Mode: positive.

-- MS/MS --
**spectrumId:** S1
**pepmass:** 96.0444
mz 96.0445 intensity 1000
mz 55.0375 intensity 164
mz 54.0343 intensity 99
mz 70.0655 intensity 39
Ion C5H6NO+, likely [M+H]+ of C5H5NO; structure open. The spectrum may be mixed. tR 24.4 min. CE 53.

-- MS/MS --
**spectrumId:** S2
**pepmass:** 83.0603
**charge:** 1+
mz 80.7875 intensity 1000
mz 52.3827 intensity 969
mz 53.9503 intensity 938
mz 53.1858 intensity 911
The ion is C4H7N2+. This scan alone may not settle the call. Much of the strong signal is not assigned to this ion. tR 24.1 min. CE 53.

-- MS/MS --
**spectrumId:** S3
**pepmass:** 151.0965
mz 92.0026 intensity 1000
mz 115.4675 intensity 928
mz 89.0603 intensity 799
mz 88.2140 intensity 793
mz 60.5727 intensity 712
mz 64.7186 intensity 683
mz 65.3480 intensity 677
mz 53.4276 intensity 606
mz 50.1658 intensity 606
The ion is C6H15O4+. This scan alone may not settle the call. Much of the strong signal is not assigned to this ion. tR 24.3 min. CE 53.

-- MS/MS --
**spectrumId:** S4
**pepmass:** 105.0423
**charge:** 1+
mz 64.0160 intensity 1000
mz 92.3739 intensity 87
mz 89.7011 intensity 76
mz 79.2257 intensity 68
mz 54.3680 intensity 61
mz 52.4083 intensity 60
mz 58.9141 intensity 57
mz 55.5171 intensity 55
The ion is C4H6N2Na+. Another ion of the same compound would help confirm this. tR 24.1 min. CE 53.
Annotated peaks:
64.0160: C2H3NNa+ (C2H3N lost)

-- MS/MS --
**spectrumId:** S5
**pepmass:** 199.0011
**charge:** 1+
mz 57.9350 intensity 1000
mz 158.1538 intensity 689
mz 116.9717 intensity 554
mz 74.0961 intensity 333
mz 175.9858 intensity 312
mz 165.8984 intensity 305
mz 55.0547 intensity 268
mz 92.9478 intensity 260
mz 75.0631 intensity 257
Likely inorganic or metal-containing ion. This scan alone may not settle the call. tR 24.1 min. CE 53.

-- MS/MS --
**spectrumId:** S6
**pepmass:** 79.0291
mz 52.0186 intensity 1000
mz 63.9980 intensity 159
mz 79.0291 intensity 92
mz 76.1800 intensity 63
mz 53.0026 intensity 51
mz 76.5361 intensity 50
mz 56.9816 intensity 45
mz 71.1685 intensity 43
Ion C4H3N2+, likely [M+H]+ of C4H2N2; structure open. tR 24.2 min. CE 53.
Chance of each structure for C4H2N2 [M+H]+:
fumaronitrile, N#CC=CC#N 0.37
not listed 0.63
Annotated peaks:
79.0291: C4H3N2+ precursor
52.0186: C3H2N+ (HCN lost)

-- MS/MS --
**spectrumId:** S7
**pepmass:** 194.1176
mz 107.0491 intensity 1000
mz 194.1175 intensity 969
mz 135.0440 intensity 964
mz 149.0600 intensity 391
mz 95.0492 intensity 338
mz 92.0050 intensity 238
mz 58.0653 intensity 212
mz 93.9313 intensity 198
Neutral losses: C2H7N to 149.0600, C3H9N to 135.0440. No formula scored well. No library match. tR 24.3 min. CE 53.

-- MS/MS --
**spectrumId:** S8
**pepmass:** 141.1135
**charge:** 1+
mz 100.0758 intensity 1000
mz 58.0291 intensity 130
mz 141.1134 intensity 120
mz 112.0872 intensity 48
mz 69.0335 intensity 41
The ion is C6H13N4+. tR 24.4 min. CE 53.

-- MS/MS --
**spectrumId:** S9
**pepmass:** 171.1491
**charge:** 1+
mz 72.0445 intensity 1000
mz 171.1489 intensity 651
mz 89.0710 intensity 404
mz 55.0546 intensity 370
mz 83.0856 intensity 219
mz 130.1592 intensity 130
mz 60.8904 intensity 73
Ion C9H19N2O+, likely [M+H]+ of C9H18N2O; structure open. tR 24.3 min. CE 53.
Chance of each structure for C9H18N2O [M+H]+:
3-Cyclohexyl-1,1-dimethylurea, CN(C)C(=O)NC1CCCCC1 0.27
not listed 0.73
Annotated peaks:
171.1489: C9H19N2O+ precursor
89.0710: C3H9N2O+ (C6H10 lost)
83.0856: C6H11+ (C3H8N2O lost)
72.0445: C3H6NO+ (C6H13N lost)
55.0546: C4H7+

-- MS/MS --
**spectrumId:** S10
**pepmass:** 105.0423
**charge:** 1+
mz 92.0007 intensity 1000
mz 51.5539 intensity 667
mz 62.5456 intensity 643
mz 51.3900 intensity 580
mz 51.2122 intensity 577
Ion formula probably C4H6N2Na+. Another ion of the same compound would help confirm this. Much of the strong signal is not assigned to this ion. tR 24.4 min. CE 53.

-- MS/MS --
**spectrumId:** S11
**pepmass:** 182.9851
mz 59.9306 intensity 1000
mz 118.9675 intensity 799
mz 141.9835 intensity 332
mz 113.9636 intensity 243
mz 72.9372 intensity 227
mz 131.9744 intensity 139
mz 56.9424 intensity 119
Likely inorganic or metal-containing ion. tR 24.2 min. CE 53.

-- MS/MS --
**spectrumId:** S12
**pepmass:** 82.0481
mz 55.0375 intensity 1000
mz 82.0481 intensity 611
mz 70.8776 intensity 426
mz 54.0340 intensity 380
The ion is C4H5N2+. The selected precursor is its M+1 isotope peak. tR 24.1 min. CE 53.

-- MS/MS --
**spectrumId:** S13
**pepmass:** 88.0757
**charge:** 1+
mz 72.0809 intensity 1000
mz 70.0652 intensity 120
Ion C4H10NO+, likely [M+H]+ of C4H9NO; structure open. tR 24.2 min. CE 53.

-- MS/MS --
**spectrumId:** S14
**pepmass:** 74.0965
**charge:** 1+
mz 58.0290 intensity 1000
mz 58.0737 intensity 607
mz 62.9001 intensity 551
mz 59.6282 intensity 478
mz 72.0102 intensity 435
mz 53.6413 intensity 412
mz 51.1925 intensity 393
The ion is C4H12N+. This scan alone may not settle the call. Much of the strong signal is not assigned to this ion. tR 24.3 min. CE 53.

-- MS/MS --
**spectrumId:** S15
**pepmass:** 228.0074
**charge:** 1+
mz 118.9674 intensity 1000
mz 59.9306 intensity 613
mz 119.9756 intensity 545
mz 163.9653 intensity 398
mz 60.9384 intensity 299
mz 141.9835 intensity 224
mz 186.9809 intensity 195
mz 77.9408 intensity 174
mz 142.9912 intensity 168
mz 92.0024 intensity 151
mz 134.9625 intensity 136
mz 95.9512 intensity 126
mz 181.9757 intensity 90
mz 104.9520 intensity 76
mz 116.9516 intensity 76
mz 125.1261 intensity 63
Likely inorganic or metal-containing ion. tR 24.3 min. CE 53.

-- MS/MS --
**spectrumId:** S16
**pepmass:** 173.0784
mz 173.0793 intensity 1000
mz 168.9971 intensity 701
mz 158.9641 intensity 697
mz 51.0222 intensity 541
The ion is C6H14NaO4+. Another ion of the same compound would help confirm this. tR 24.4 min. CE 53.

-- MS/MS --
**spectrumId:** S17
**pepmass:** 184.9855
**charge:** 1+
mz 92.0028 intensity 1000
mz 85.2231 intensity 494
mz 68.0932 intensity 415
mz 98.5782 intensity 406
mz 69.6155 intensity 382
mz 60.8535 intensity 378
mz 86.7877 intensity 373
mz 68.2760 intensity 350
Likely inorganic or metal-containing ion. This scan alone may not settle the call. tR 24.2 min. CE 53.

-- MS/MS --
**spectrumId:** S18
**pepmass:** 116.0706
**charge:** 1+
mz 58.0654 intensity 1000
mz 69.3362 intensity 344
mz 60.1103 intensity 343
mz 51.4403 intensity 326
The ion is C5H10NO2+. This scan alone may not settle the call. Much of the strong signal is not assigned to this ion. tR 24.2 min. CE 53.

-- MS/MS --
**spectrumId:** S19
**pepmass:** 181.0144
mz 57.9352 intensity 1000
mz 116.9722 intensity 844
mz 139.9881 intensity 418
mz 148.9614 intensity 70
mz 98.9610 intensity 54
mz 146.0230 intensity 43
Likely inorganic or metal-containing ion. tR 24.2 min. CE 53.

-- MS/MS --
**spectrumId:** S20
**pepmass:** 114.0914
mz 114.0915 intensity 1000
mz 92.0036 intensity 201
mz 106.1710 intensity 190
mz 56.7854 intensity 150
The ion is C6H12NO+. This scan alone may not settle the call. tR 24.2 min. CE 53.

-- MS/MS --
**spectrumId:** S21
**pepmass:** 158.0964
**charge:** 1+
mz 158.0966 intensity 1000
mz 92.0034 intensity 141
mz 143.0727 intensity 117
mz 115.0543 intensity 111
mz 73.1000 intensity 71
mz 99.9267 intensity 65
Ion formula probably C11H12N+. tR 24.3 min. CE 53.

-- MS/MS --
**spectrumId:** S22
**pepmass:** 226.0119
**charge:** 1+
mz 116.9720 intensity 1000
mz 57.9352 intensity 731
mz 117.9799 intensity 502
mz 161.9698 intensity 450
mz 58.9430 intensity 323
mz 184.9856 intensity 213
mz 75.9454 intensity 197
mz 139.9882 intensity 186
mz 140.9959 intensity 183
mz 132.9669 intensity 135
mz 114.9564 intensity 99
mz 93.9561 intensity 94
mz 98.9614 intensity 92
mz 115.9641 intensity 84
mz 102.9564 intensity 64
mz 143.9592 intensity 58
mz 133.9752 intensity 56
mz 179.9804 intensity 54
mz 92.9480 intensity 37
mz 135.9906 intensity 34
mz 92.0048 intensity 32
Likely inorganic or metal-containing ion. tR 24.2 min. CE 53.

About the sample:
MS platform: Thermo Q Exactive Orbitrap
Sample metadata: run type: blank
Study: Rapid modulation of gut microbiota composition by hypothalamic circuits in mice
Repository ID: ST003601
